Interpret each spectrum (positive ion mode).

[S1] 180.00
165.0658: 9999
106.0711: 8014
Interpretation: Likely inorganic or metal-containing ion. A better scan would help confirm this. It comes off at 11.4 min.

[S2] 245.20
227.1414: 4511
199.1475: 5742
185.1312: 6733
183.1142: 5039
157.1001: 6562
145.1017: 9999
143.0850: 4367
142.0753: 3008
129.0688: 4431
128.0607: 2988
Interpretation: Likely inorganic or metal-containing ion. A better scan would help confirm this. It comes off at 11.4 min.

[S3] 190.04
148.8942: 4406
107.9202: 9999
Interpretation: Likely inorganic or metal-containing ion. A better scan would help confirm this. It comes off at 11.4 min.

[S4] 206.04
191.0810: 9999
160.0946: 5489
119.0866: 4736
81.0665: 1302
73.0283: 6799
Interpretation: Likely inorganic or metal-containing ion. A better scan would help confirm this. It comes off at 11.4 min.

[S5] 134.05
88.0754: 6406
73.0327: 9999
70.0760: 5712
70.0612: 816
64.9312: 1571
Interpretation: Likely inorganic or metal-containing ion. A better scan would help confirm this. It comes off at 11.5 min.

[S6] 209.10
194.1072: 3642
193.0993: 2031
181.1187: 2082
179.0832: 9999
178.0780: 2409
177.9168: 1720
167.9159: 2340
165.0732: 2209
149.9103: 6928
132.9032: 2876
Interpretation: Likely inorganic or metal-containing ion. A better scan would help confirm this. It comes off at 11.5 min.

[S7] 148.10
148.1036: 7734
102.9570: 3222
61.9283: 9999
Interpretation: Likely inorganic or metal-containing ion. A better scan would help confirm this. It comes off at 11.5 min.

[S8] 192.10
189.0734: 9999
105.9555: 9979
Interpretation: Likely inorganic or metal-containing ion. A better scan would help confirm this. It comes off at 11.5 min.

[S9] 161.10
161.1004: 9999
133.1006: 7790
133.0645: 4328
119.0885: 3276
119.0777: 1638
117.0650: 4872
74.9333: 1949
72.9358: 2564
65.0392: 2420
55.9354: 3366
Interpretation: Likely inorganic or metal-containing ion. A better scan would help confirm this. It comes off at 11.5 min.

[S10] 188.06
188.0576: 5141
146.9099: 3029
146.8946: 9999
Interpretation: Likely inorganic or metal-containing ion. A better scan would help confirm this. It comes off at 11.5 min.

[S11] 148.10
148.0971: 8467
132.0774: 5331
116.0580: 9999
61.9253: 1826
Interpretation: Likely inorganic or metal-containing ion. A better scan would help confirm this. It comes off at 11.5 min.

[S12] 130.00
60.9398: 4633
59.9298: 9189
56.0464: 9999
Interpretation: Likely inorganic or metal-containing ion. A better scan would help confirm this. It comes off at 11.6 min.

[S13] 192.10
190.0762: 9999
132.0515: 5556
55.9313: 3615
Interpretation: Likely inorganic or metal-containing ion. A better scan would help confirm this. It comes off at 11.6 min.

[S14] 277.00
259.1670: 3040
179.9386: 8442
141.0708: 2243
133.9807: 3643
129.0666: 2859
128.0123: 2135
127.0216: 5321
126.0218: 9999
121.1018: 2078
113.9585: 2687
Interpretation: Likely inorganic or metal-containing ion. A better scan would help confirm this. It comes off at 11.6 min.

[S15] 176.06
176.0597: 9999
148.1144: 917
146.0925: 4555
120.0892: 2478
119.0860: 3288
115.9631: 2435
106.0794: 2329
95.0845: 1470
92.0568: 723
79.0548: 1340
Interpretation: Likely inorganic or metal-containing ion. A better scan would help confirm this. It comes off at 11.6 min.

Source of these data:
Source: Mus musculus
MS platform: ABI Sciex 5600 TripleTOF
Material: serum
Treatment: none (chow diet)
Genotype: wild type
Dataset: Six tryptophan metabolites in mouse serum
